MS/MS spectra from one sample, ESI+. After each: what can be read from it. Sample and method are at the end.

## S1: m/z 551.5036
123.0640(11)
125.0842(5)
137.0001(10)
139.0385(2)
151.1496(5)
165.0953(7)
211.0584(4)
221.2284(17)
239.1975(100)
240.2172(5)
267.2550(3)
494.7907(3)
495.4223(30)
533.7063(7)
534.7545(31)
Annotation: Tentative composition C35H67O4+. A better scan would help confirm this. Observed at 72.2 min.

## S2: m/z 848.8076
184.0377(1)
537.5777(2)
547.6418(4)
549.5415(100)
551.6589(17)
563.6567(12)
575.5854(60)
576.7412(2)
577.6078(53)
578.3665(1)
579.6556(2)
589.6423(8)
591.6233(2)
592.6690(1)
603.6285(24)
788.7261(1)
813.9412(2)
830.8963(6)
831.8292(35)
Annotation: Tentative composition C54H106NO5+. A better scan would help confirm this. Observed at 72.2 min.

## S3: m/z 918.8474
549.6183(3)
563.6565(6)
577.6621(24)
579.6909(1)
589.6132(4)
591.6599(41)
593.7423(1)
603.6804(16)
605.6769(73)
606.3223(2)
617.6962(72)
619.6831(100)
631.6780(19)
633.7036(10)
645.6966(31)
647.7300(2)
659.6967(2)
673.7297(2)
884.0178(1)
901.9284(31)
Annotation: Composition C58H112NO6+; not identified further. A better scan would help confirm this. Observed at 72.2 min.

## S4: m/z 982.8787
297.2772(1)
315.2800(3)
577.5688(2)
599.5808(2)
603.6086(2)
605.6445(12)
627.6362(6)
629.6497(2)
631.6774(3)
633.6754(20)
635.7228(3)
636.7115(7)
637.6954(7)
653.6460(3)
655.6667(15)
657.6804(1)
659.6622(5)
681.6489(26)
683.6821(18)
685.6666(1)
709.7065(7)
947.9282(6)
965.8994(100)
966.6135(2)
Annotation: Tentative composition C63H116NO6+. Much of the strong signal is not assigned to this ion. Observed at 72.3 min.

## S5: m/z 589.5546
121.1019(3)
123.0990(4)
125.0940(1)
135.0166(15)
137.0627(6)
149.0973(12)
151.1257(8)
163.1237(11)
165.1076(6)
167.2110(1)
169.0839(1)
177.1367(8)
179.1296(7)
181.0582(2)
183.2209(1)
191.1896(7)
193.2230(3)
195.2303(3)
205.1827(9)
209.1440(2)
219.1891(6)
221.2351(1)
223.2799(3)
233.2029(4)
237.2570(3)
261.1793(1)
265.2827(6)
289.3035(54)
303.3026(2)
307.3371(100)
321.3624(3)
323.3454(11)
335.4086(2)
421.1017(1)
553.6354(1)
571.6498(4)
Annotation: Tentative composition C39H73O3+. Observed at 72.3 min.

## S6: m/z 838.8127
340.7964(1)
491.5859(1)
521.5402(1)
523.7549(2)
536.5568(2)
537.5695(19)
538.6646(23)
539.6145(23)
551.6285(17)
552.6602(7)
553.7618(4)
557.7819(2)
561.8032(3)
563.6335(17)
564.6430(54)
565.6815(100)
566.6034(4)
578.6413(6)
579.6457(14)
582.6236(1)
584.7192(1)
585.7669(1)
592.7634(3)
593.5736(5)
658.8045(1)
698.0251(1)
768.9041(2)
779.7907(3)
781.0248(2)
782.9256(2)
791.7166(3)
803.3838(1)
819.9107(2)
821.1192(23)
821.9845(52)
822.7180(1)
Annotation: Tentative composition C53H106NO5+. What was isolated is the M+2 isotope of that ion. Observed at 72.3 min.

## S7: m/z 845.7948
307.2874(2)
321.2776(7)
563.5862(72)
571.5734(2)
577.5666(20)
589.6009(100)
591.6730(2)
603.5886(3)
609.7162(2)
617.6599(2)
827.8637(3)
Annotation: Tentative composition C55H105O5+. A better scan would help confirm this. Much of the strong signal is not assigned to this ion. Observed at 72.4 min.

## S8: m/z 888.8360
535.6256(1)
561.5718(3)
563.5802(7)
565.6850(2)
566.6522(5)
567.5883(3)
587.5607(1)
589.5911(100) = C40H77O2+
591.7012(2)
602.6620(1)
603.5599(15) = C39H73NO3+•
604.6254(1)
605.6426(1)
614.6687(1)
615.6074(12) = C42H79O2+
617.7270(4)
629.6918(2)
630.6430(2)
631.5984(3)
870.3019(1)
871.1658(5)
871.8702(50)
Annotation: Tentative composition C57H110NO5+. Observed at 72.4 min.

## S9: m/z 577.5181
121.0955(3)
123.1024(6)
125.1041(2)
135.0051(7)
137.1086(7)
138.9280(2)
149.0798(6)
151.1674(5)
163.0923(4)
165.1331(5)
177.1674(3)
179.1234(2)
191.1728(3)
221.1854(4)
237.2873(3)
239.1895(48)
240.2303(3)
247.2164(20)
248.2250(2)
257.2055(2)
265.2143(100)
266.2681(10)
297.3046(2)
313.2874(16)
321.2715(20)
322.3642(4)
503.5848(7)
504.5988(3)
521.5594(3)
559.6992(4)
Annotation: Tentative composition C37H69O4+. A better scan would help confirm this. Observed at 72.5 min.

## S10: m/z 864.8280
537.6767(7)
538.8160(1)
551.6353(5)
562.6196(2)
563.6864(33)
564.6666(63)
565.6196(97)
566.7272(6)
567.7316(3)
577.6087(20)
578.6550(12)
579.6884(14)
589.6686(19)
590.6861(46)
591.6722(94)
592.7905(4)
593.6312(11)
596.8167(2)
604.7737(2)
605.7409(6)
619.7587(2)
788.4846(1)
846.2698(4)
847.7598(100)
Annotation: Tentative composition C55H108NO5+. What was isolated is the M+2 isotope of that ion. Observed at 72.5 min.

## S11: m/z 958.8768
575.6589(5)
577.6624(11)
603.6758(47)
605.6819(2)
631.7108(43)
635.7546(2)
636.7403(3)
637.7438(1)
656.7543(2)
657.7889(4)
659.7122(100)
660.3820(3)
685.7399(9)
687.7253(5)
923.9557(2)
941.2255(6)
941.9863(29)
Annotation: Tentative composition C61H116NO6+. A better scan would help confirm this. Observed at 72.5 min.

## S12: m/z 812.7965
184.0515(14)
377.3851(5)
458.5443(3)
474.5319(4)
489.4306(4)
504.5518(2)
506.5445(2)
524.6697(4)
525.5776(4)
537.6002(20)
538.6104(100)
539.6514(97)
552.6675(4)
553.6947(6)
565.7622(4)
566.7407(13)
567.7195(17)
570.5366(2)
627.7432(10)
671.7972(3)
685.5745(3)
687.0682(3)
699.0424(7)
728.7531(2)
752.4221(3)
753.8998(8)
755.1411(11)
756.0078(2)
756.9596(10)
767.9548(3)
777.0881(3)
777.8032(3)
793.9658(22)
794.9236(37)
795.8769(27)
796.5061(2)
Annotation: Tentative composition C51H104NO5+. What was isolated is the M+2 isotope of that ion. Observed at 72.5 min.

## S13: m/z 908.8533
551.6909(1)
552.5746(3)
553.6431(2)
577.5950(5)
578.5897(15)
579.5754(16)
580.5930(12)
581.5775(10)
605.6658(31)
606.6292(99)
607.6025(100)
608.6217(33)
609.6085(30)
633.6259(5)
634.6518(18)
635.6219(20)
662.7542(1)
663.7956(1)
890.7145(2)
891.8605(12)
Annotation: Tentative composition C57H112NO6+. Observed at 72.5 min.

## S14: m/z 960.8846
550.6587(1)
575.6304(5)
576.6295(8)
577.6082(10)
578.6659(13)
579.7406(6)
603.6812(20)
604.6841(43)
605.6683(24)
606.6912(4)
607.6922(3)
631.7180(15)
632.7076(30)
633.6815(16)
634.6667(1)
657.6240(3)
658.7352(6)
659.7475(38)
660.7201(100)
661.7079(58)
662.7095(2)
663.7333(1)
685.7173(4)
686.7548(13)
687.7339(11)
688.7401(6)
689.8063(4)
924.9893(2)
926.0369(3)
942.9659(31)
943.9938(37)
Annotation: Tentative composition C61H116NO6+. What was isolated is the M+2 isotope of that ion. Observed at 72.5 min.

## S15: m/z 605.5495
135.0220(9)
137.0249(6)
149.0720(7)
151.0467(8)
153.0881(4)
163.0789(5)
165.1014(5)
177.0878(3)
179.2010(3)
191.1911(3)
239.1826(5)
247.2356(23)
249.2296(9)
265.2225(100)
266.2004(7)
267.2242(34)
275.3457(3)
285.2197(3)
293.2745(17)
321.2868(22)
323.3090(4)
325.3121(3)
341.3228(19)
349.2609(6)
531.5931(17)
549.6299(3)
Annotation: Tentative composition C39H73O4+. Observed at 72.5 min.

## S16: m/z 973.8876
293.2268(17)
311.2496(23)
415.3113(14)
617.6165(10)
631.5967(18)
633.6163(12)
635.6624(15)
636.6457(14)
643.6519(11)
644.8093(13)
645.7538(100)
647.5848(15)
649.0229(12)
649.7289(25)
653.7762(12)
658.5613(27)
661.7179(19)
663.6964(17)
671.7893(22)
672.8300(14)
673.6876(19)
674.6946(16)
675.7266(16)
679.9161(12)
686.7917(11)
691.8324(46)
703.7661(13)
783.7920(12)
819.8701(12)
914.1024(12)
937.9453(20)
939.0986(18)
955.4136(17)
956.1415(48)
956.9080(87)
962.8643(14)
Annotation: Tentative composition C61H117N2O6+. This ion alone may not settle the call. Observed at 72.6 min.

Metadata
Species: Homo sapiens
Acquired on: LTQ Orbitrap Velos
Study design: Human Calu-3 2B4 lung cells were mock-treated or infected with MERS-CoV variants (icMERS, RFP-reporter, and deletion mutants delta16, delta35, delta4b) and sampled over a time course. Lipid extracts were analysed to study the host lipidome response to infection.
Material: Calu-3 2B4 cells
Time: 12 hours
Method: lipidomics, positive mode
Treatment: MERS-CoV delta4b mutant infection
Study: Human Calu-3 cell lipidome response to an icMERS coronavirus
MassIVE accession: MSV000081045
